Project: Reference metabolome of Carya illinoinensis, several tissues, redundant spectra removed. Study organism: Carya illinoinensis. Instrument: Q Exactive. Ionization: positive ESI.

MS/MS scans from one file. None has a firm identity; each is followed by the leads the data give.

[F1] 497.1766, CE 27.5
strong (>30%): 69.0707 [C5H9+] 150.0550 [C8H8NO2+] 335.1236 [C16H19N2O6+]
medium (5-30%): 85.0291 [C4H5O2+] 97.0653 [C6H9O+] 122.0603 [C7H8NO+] 140.0705 [C7H10NO2+] 166.0500 [C8H8NO3+] 176.0341 [C9H6NO3+] 200.1073 [C13H14NO+] 202.1227 [C13H16NO+] 218.1175 [C13H16NO2+] 228.1021 [C14H14NO2+] 246.1123 [C14H16NO3+] 287.1023 [C15H15N2O4+] 289.1183 [C15H17N2O4+] 299.1026 [C16H15N2O4+] 317.1131 [C16H17N2O5+]
-> Likely formula C22H28N2O11 ([M+H]+, ion C22H29N2O11+). Estimated probability 0.70.

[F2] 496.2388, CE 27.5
strong (>30%): 81.0706 [C6H9+] 121.1014 [C9H13+] 167.1068 [C10H15O2+]
medium (5-30%): 59.0499 [C3H7O+] 67.0551 [C5H7+] 79.0551 [C6H7+] 93.0705 [C7H9+] 95.0497 [C6H7O+] 95.0861 [C7H11+] 97.0653 [C6H9O+] 105.0703 [C8H9+] 123.0806 [C8H11O+] 123.1172 [C9H15+] 125.0601 [C7H9O2+] 139.1118 [C9H15O+] 149.0961 [C10H13O+] 183.1015 [C10H15O3+] 185.1173 [C10H17O3+]
-> Likely formula C21H34O12 ([M+NH4]+, ion C21H38NO12+). Estimated probability 0.90.

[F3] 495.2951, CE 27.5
strong (>30%): 67.0550 [C5H7+] 79.0549 [C6H7+] 81.0341 [C5H5O+] 81.0705 [C6H9+] 83.0861 [C6H11+] 85.0290 [C4H5O2+] 91.0548 [C7H7+] 95.0496 [C6H7O+] 105.0703 [C8H9+] 193.1223 [C12H17O2+] 211.1327 [C12H19O3+] 495.2952 [C27H43O8+ precursor]
medium (5-30%): 55.0551 [C4H7+] 83.0497 [C5H7O+] 93.0704 [C7H9+] 119.0857 [C9H11+] 147.1168 [C11H15+] 175.1118 [C12H15O+]
-> Ion formula probably C27H43O8+. Estimated probability 0.83.

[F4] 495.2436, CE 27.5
strong (>30%): 85.0291 [C4H5O2+] 95.0861 [C7H11+] 113.0964 [C7H13O+] 153.1274 [C10H17O+] 319.0448
medium (5-30%): 69.0342 [C4H5O+] 81.0707 [C6H9+] 97.0289 [C5H5O2+] 109.0289 [C6H5O2+] 109.0655 [C7H9O+] 109.1014 [C8H13+] 121.1013 [C9H13+] 127.0391 [C6H7O3+] 127.1118 [C8H15O+] 145.0496 [C6H9O4+] 153.0183 [C7H5O4+] 171.1380 [C10H19O2+] 197.1283
-> Composition C22H39O12+; not identified further. Estimated probability 0.97.

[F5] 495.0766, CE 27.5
strong (>30%): 319.0447 [C15H11O8+]
medium (5-30%): 85.0291 [C4H5O2+] 153.0181 [C7H5O4+] 245.0445 [C13H9O5+] 273.0396 [C14H9O6+]
weak (<5%): 73.0291 [C3H5O2+] 113.0235 [C5H5O3+] 217.0492 [C12H9O4+]
-> Tentatively Myricetin 3-glucuronide, O=C(O)C1OC(Oc2c(-c3cc(O)c(O)c(O)c3)oc3cc(O)cc(O)c3c2=O)C(O)C(O)C1O or a related isomer (C21H18O14, [M+H]+). Class: Flavonoids. Estimated probability 0.65.
Possible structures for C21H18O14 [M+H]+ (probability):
- Myricetin 3-glucuronide, O=C(O)C1OC(Oc2c(-c3cc(O)c(O)c(O)c3)oc3cc(O)cc(O)c3c2=O)C(O)C(O)C1O 65%
- something else 35%

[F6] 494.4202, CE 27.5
strong (>30%): 67.0550 [C5H7+] 143.1067 [C8H15O2+]
medium (5-30%): 55.0550 [C4H7+] 62.9611 81.0706 [C6H9+] 83.0860 [C6H11+] 83.9506 93.0707 [C7H9+] 95.0862 [C7H11+] 105.0704 [C8H9+] 107.0859 [C8H11+] 125.0963 [C8H13O+] 131.0855 [C10H11+]
-> Ion formula probably C30H56NO4+. Estimated probability 0.62.
Possible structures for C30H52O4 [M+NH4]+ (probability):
- CC(C)(O)C1CCC(C)(C2CCC3(C)C2CC(O)C2C4(C)CCC(O)C(C)(C)C4CCC23C)O1 19%
- CC(C)(O)C1CCC(C)(C2CCC3(C)C2C(O)CC2C4(C)CCC(O)C(C)(C)C4CCC23C)O1 14%
- CC(C)(O)C1CCC(C)(C2CCC3(C)C2CCC2C4(C)CCC(O)C(C)(C)C4CC(O)C23C)O1 3%
- CC(C)(O)C1CCC(C)(C2CCC3(C)C2CCC2C4(C)CCC(O)C(C)(C)C4C(O)CC23C)O1 3%
- something else 61%

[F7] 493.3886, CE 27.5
strong (>30%): 57.0707 [C4H9+] 67.0550 [C5H7+] 71.0863 [C5H11+] 79.0549 [C6H7+] 81.0705 [C6H9+] 93.0704 [C7H9+] 95.0860 [C7H11+] 135.1169 [C10H15+] 493.3887 [C30H53O5+ precursor]
medium (5-30%): 55.0551 [C4H7+] 69.0707 [C5H9+] 83.0861 [C6H11+] 85.1018 [C6H13+] 91.0548 [C7H7+] 97.1017 [C7H13+] 107.0859 [C8H11+] 109.1015 [C8H13+] 239.2371 [C16H31O+]
-> Ion formula probably C30H53O5+.

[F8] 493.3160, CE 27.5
strong (>30%): 137.0597 [C8H9O2+] 151.0754 [C9H11O2+] 317.0654
medium (5-30%): 67.0550 [C5H7+] 79.0549 [C6H7+] 81.0342 [C5H5O+] 81.0705 [C6H9+] 91.0548 [C7H7+] 93.0704 [C7H9+] 95.0497 [C6H7O+] 95.0860 [C7H11+] 105.0703 [C8H9+] 107.0860 [C8H11+] 109.1016 [C8H13+] 121.1015 [C9H13+] 123.0808 [C8H11O+] 165.0910 [C10H13O2+] 191.1067 [C12H15O2+]
-> Likely formula C28H44O7 ([M+H]+, ion C28H45O7+). Class: Prenol lipids. Estimated probability 0.82.

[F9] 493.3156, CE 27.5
strong (>30%): 55.0551 [C4H7+] 67.0550 [C5H7+] 79.0549 [C6H7+] 81.0705 [C6H9+] 91.0547 [C7H7+] 93.0704 [C7H9+] 95.0860 [C7H11+] 105.0702 [C8H9+] 107.0859 [C8H11+] 119.0858 [C9H11+] 131.0855 [C10H11+] 461.2896 [C27H41O6+ (loss of CH4O)] 493.3175 [C28H45O7+ precursor]
medium (5-30%): 81.0342 [C5H5O+] 133.1012 [C10H13+] 369.2421 387.2540 [C24H35O4+] 437.2903 [C25H41O6+ (loss of C3H4O)]
-> Ion formula probably C28H45O7+. Estimated probability 0.78.

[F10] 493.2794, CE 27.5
strong (>30%): 55.0551 [C4H7+] 67.0550 [C5H7+] 79.0549 [C6H7+] 81.0342 [C5H5O+] 81.0705 [C6H9+] 83.0498 [C5H7O+] 83.0861 [C6H11+] 91.0548 [C7H7+] 93.0704 [C7H9+] 95.0497 [C6H7O+] 105.0702 [C8H9+] 107.0859 [C8H11+] 119.0857 [C9H11+] 193.1224 [C12H17O2+] 211.1328 [C12H19O3+] 493.2798 [C27H41O8+ precursor]
medium (5-30%): 85.0290 [C4H5O2+] 95.0860 [C7H11+]
-> Ion formula probably C27H41O8+. Estimated probability 0.81.

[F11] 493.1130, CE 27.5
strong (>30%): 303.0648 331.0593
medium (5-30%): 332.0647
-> Ion formula probably C26H21O10+.

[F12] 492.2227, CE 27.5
strong (>30%): 124.0395 [C6H6NO2+] 147.1169 [C11H15+] 286.0922 [C12H16NO7+]
medium (5-30%): 81.0343 [C5H5O+] 85.0291 [C4H5O2+] 91.0548 [C7H7+] 95.0861 [C7H11+] 105.0703 [C8H9+] 106.0292 [C6H4NO+] 107.0859 [C8H11+] 109.0651 [C7H9O+] 119.0859 [C9H11+] 121.1015 [C9H13+] 123.0808 [C8H11O+] 123.1169 [C9H15+] 207.1380 [C13H19O2+] 268.0816 [C12H14NO6+] 303.0497 [C15H11O7+]
-> Ion formula probably C25H34NO9+. Estimated probability 0.90.

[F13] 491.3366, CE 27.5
strong (>30%): 165.0911 [C10H13O2+]
medium (5-30%): 67.0550 [C5H7+] 81.0705 [C6H9+] 109.1016 [C8H13+] 123.1170 [C9H15+] 137.0961 [C9H13O+]
weak (<5%): 95.0860 [C7H11+] 459.2738
-> Likely formula C29H46O6 ([M+H]+, ion C29H47O6+). Class: Prenol lipids. Estimated probability 0.81.
Possible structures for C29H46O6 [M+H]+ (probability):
- Cc1c(C)c2c(c(C)c1O)CCC(C)(CCCC(C)CCCC(C)CCCC(C(=O)O)C(=O)O)O2 (in silico) 9%
- Cc1c(C)c2c(c(C)c1O)CCC(C)(CCCC(C)CCCC(CCCC(C)C(=O)O)C(=O)O)O2 (in silico) 4%
- Cc1c(C)c2c(c(C)c1O)CCC(C)(CCCC(CCCC(C)CCCC(C)C(=O)O)C(=O)O)O2 (in silico) 3%
- something else 84%

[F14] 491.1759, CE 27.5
strong (>30%): 145.0285 [C9H5O2+] 177.0547 [C10H9O3+]
medium (5-30%): 85.0291 [C4H5O2+] 89.0714 91.0549 [C7H7+] 117.0335 [C8H5O+] 149.0966 [C10H13O+] 187.0394 [C11H7O3+] 305.0445 361.0863 371.0716 389.0799 399.0673 417.0766 445.0710 449.0686 463.0843 473.0660
-> Likely formula C21H30O13 ([M+H]+, ion C21H31O13+). Estimated probability 0.76.

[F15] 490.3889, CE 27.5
strong (>30%): 167.0339 [C8H7O4+] 179.0339 [C9H7O4+] 203.1796 [C15H23+] 271.0964 409.3465 [C29H45O+ (loss of CH7NO3)]
medium (5-30%): 67.0550 [C5H7+] 81.0705 [C6H9+] 91.0548 [C7H7+] 93.0704 [C7H9+] 95.0861 [C7H11+] 105.0703 [C8H9+] 107.0859 [C8H11+] 109.1016 [C8H13+] 119.0857 [C9H11+] 121.1013 [C9H13+] 189.1636 [C14H21+] 205.1587 [C14H21O+] 207.1743 [C14H23O+]
-> Likely Maslinic acid, CC1(C)CCC2(C(=O)O)CCC3(C)C(=CCC4C5(C)CC(O)C(O)C(C)(C)C5CCC43C)C2C1 or a close isomer (C30H48O4, [M+NH4]+). Class: Prenol lipids. Estimated probability 0.88.
Possible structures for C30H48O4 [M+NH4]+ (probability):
- Maslinic acid, CC1(C)CCC2(C(=O)O)CCC3(C)C(=CCC4C5(C)CC(O)C(O)C(C)(C)C5CCC43C)C2C1 48%
- Corosolic acid, CC1CCC2(C(=O)O)CCC3(C)C(=CCC4C5(C)CC(O)C(O)C(C)(C)C5CCC43C)C2C1C 21%
- Hederagenin, CC1(C)CCC2(C(=O)O)CCC3(C)C(=CCC4C5(C)CCC(O)C(C)(CO)C5CCC43C)C2C1 5%
- Triptotriterpenic acid A, CC1(C(=O)O)CC(O)C2(C)CCC3(C)C(=CCC4C5(C)CCC(O)C(C)(C)C5CCC43C)C2C1 4%
- 24-hydroxyursolic acid, CC1CCC2(C(=O)O)CCC3(C)C(=CCC4C5(C)CCC(O)C(C)(CO)C5CCC43C)C2C1C 3%
- something else 19%

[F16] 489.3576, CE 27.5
strong (>30%): 81.0705 [C6H9+] 107.0859 [C8H11+] 119.0859 [C9H11+] 133.1013 [C10H13+] 175.1485 [C13H19+] 177.1639 [C13H21+] 189.1637 [C14H21+] 443.3520 [C29H47O3+ (loss of CH2O2)]
medium (5-30%): 93.0707 [C7H9+] 95.0862 [C7H11+] 105.0704 [C8H9+] 109.1017 [C8H13+] 121.1015 [C9H13+] 147.1169 [C11H15+] 187.1484 [C14H19+] 203.1798 [C15H23+] 205.1585 [C14H21O+] 471.3491
-> Likely formula C30H48O5 ([M+H]+, ion C30H49O5+). Estimated probability 0.76.

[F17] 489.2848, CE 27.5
strong (>30%): 55.0551 [C4H7+] 67.0550 [C5H7+] 79.0549 [C6H7+] 81.0705 [C6H9+] 91.0548 [C7H7+] 93.0704 [C7H9+] 95.0497 [C6H7O+] 95.0860 [C7H11+] 105.0703 [C8H9+] 107.0859 [C8H11+] 119.0858 [C9H11+] 147.1169 [C11H15+] 171.1169 [C13H15+] 207.1380 [C13H19O2+] 489.2838 [C28H41O7+ precursor]
medium (5-30%): 83.0498 [C5H7O+] 145.1012 [C11H13+] 163.1118 [C11H15O+]
-> Ion formula probably C28H41O7+. Estimated probability 0.81.

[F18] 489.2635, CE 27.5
strong (>30%): 179.0339 [C9H7O4+] 283.0964 [C17H15O4+]
medium (5-30%): 67.0551 [C5H7+] 81.0705 [C6H9+] 109.1015 [C8H13+] 131.0492 [C9H7O+] 197.0446 [C9H9O5+] 471.2529 [C31H35O4+ (loss of H2O)]
weak (<5%): 79.0549 [C6H7+] 93.0704 [C7H9+] 95.0862 [C7H11+] 105.0702 [C8H9+] 489.2634 [C31H37O5+ precursor]
-> Ion formula probably C31H37O5+. Estimated probability 0.63.

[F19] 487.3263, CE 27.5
strong (>30%): 81.0705 [C6H9+] 95.0861 [C7H11+] 105.0703 [C8H9+] 107.0859 [C8H11+] 109.1015 [C8H13+] 135.1168 [C10H15+] 149.1325 [C11H17+] 277.2525 [C19H33O+] 289.2523 [C20H33O+]
medium (5-30%): 69.0707 [C5H9+] 93.0705 [C7H9+] 119.0857 [C9H11+] 121.1015 [C9H13+] 133.1013 [C10H13+] 161.1324 [C12H17+] 163.1483 [C12H19+] 271.2422 307.2633 [C20H35O2+]
-> Ion formula probably C26H47O8+. Estimated probability 0.63.

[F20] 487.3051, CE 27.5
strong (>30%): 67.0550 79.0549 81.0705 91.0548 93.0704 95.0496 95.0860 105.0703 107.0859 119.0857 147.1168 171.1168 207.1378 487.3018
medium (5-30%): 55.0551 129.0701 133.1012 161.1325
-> Small ions: 171.1168 C13H15+, 161.1325 C12H17+, 147.1168 C11H15+, 133.1012 C10H13+, 129.0701 C10H9+, 119.0857 C9H11+, 107.0859 C8H11+, 105.0703 C8H9+, 95.0860 C7H11+, 95.0496 C6H7O+, 93.0704 C7H9+, 91.0548 C7H7+. Often a marker: 91.0548 (benzyl or tropylium); isomers are possible. Formula: undetermined. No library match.

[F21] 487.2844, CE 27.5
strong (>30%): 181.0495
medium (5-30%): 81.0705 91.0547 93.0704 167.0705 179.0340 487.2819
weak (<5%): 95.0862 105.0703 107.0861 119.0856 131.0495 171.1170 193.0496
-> Ranked ion formulas (unconfirmed): C32H39O4+ (81% of fragment height). Assuming C32H39O4+: assigned ions: 193.0496 C10H9O4+, 181.0495 C9H9O4+, 179.0340 C9H7O4+, 171.1170 C13H15+, 167.0705 C9H11O3+, 131.0495 C9H7O+, 119.0856 C9H11+, 107.0861 C8H11+, 105.0703 C8H9+, 95.0862 C7H11+, 93.0704 C7H9+, 91.0547 C7H7+, 81.0705 C6H9+. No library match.

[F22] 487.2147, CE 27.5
strong (>30%): 487.2145 [C21H36NaO11+ precursor]
medium (5-30%): 335.0945 [C11H20NaO10+]
weak (<5%): 59.0499 [C3H7O+] 71.0759 81.0704 [C6H9+] 85.0290 [C4H5O2+] 91.0546 [C7H7+] 93.0703 [C7H9+] 95.0862 [C7H11+] 117.0337 [C8H5O+] 119.0857 [C9H11+] 124.0760 142.0862 145.0284 [C9H5O2+] 177.0546 [C10H9O3+] 207.0655 [C11H11O4+] 275.0726 355.1728 [C16H28NaO7+]
-> Ion formula probably C21H36NaO11+. Estimated probability 0.55.

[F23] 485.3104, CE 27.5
strong (>30%): 85.0290 [C4H5O2+] 189.1637 [C14H21+] 305.2472 [C20H33O2+]
medium (5-30%): 69.0343 [C4H5O+] 81.0705 [C6H9+] 93.0703 [C7H9+] 95.0860 [C7H11+] 105.0702 [C8H9+] 107.0859 [C8H11+] 109.1016 [C8H13+] 119.0857 [C9H11+] 121.1013 [C9H13+] 133.1010 [C10H13+] 135.1170 [C10H15+] 147.1168 [C11H15+] 217.1955 [C16H25+] 269.2263 287.2366 [C20H31O+]
-> Likely formula C26H44O8 ([M+H]+, ion C26H45O8+). Estimated probability 0.83.

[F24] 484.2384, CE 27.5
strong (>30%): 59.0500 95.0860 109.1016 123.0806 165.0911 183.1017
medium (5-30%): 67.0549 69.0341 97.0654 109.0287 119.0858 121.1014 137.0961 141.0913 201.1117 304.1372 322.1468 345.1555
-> Small ions: 141.0913 C8H13O2+, 137.0961 C9H13O+, 123.0806 C8H11O+, 121.1014 C9H13+, 119.0858 C9H11+, 109.1016 C8H13+, 109.0287 C6H5O2+, 97.0654 C6H9O+, 95.0860 C7H11+. Formula: undetermined. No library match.

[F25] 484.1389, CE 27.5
strong (>30%): 86.0606 [C4H8NO+] 397.0701 [C24H13O6+ (loss of C4H9NO)] 484.1390 [C28H22NO7+ precursor]
medium (5-30%): 58.0660 [C3H8N+] 72.0451 [C3H6NO+] 74.0608 [C3H8NO+] 351.0637 371.0550 399.0860 [C24H15O6+ (loss of C4H7NO)] 423.0858 [C26H15O6+ (loss of C2H7NO)] 466.1283 [C28H20NO6+ (loss of H2O)]
weak (<5%): 56.0503 [C3H6N+] 295.0756 [C21H11O2+] 323.0701 369.0768 [C23H13O5+] 381.0763 [C24H13O5+] 395.0924 [C25H15O5+ (loss of C3H7NO2)] 411.0861 [C25H15O6+ (loss of C3H7NO)]
-> Ion formula probably C28H22NO7+. Estimated probability 0.56.
